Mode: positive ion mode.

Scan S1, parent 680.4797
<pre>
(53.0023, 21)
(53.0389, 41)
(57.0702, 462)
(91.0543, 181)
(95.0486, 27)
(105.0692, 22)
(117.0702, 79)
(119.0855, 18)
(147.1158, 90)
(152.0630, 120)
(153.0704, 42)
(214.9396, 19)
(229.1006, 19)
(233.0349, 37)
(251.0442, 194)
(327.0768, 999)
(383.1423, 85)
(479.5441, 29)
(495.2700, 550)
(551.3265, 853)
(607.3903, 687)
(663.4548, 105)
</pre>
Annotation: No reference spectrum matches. No formula scored well. Small ions: 117.0702 C9H9+, 91.0543 C7H7+, 57.0702 C4H9+. tR 213 s.

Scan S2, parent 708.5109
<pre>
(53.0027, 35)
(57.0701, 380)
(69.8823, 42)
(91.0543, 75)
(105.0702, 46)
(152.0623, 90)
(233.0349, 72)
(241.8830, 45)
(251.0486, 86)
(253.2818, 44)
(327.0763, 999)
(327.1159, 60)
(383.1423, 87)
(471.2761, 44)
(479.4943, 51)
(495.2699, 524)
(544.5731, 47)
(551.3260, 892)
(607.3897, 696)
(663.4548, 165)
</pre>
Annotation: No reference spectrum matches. No formula scored well. Small ions: 91.0543 C7H7+, 57.0701 C4H9+. tR 213 s.

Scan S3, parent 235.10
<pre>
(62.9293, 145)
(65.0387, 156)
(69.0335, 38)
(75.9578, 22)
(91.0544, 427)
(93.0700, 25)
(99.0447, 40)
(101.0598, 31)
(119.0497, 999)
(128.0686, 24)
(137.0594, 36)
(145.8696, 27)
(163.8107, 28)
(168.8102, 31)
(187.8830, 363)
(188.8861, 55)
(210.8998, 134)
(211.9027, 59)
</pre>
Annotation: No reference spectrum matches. No formula scored well. Small ions: 91.0544 C7H7+, 65.0387 C5H5+. tR 213 s.

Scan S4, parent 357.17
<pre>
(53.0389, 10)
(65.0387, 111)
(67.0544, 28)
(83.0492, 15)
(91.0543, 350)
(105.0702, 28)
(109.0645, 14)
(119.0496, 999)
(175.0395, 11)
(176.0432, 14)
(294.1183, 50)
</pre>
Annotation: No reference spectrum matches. No formula scored well. Small ions: 91.0543 C7H7+, 65.0387 C5H5+. tR 213 s.

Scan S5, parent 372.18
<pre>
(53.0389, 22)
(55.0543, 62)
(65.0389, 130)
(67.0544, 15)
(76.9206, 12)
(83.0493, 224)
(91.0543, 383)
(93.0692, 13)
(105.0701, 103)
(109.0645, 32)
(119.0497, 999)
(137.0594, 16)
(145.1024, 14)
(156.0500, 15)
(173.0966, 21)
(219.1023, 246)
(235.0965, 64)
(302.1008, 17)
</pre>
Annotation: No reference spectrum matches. No formula scored well. Small ions: 105.0701 C8H9+, 91.0543 C7H7+, 83.0493 C5H7O+, 65.0389 C5H5+, 55.0543 C4H7+. tR 214 s.

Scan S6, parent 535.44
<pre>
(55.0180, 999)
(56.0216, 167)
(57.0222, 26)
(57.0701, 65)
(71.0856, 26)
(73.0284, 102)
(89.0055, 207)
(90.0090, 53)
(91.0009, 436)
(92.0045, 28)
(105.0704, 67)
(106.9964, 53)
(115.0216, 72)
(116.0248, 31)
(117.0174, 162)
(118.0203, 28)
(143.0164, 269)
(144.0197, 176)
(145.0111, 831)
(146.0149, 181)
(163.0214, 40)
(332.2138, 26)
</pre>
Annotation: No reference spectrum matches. No formula scored well. Small ions: 105.0704 C8H9+, 73.0284 C3H5O2+, 57.0701 C4H9+, 55.0180 C3H3O+. tR 214 s.

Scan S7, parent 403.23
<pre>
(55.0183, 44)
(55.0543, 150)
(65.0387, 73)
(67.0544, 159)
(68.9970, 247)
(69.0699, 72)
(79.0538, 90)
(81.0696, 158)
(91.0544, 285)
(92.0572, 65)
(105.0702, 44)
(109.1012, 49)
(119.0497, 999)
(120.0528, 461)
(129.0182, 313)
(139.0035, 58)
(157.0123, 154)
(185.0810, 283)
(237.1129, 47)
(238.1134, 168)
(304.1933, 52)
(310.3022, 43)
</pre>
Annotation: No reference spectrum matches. No formula scored well. Small ions: 129.0182 C5H5O4+, 91.0544 C7H7+, 81.0696 C6H9+, 79.0538 C6H7+, 69.0699 C5H9+, 67.0544 C5H7+, 65.0387 C5H5+, 55.0543 C4H7+. tR 215 s.

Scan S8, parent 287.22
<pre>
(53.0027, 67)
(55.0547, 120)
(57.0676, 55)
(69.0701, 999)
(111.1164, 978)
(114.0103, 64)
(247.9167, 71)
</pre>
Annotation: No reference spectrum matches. No formula scored well. Small ions: 69.0701 C5H9+, 55.0547 C4H7+. tR 215 s.

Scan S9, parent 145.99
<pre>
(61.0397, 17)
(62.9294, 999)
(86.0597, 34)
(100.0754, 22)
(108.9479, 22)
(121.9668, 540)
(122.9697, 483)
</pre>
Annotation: Likely inorganic or metal-containing ion. tR 215 s.

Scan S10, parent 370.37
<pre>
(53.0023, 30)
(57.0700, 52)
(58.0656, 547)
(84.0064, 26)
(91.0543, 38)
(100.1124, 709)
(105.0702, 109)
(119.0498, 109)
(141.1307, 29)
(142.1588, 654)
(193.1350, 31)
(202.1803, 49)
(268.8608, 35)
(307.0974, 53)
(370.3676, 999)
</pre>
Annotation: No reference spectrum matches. No formula scored well. Small ions: 142.1588 C9H20N+, 105.0702 C8H9+, 100.1124 C6H14N+, 91.0543 C7H7+, 58.0656 C3H8N+, 57.0700 C4H9+. tR 215 s.

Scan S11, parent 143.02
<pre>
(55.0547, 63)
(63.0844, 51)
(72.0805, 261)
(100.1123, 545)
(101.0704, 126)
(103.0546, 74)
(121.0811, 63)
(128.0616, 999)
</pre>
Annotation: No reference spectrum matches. No formula scored well. tR 216 s.

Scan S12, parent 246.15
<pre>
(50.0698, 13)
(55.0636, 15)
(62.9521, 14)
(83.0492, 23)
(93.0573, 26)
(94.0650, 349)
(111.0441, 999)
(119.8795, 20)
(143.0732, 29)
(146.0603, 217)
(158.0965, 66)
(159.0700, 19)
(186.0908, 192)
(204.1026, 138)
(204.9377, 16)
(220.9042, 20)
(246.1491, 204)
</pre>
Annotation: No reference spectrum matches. No formula scored well. Small ions: 158.0965 C11H12N+, 111.0441 C6H7O2+, 94.0650 C6H8N+. tR 216 s.

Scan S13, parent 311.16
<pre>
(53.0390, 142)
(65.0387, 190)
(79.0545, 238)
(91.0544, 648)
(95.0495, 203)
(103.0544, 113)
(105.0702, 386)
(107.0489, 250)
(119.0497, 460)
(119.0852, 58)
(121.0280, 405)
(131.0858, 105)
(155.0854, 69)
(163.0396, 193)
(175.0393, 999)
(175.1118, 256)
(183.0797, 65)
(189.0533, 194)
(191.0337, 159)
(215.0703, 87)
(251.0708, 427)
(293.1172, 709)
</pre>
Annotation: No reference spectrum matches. No formula scored well. Small ions: 155.0854 C12H11+, 131.0858 C10H11+, 121.0280 C7H5O2+, 119.0852 C9H11+, 107.0489 C7H7O+, 105.0702 C8H9+, 103.0544 C8H7+, 95.0495 C6H7O+, 91.0544 C7H7+, 79.0545 C6H7+, 65.0387 C5H5+, 53.0390 C4H5+. tR 216 s.

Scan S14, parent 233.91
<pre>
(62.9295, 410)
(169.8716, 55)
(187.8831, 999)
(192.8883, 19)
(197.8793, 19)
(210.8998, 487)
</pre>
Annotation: Likely inorganic or metal-containing ion. tR 217 s.

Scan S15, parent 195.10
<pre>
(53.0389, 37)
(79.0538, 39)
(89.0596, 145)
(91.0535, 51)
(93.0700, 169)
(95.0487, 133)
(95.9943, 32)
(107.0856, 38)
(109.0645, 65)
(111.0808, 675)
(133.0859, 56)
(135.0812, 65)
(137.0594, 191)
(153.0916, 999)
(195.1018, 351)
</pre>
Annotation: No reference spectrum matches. No formula scored well. Small ions: 133.0859 C6H13O3+, 111.0808 C7H11O+, 109.0645 C7H9O+, 93.0700 C7H9+, 89.0596 C4H9O2+. tR 218 s.

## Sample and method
Sample origin: Homo sapiens
MS platform: Q Exactive
Clinical group: resistant hypertension patients
Method: pHILIC, Q Exactive, positive mode MS/MS
Extract: chloroform/methanol/water (1:3:1)
Material: urine
Smoking: NonSmoker
Data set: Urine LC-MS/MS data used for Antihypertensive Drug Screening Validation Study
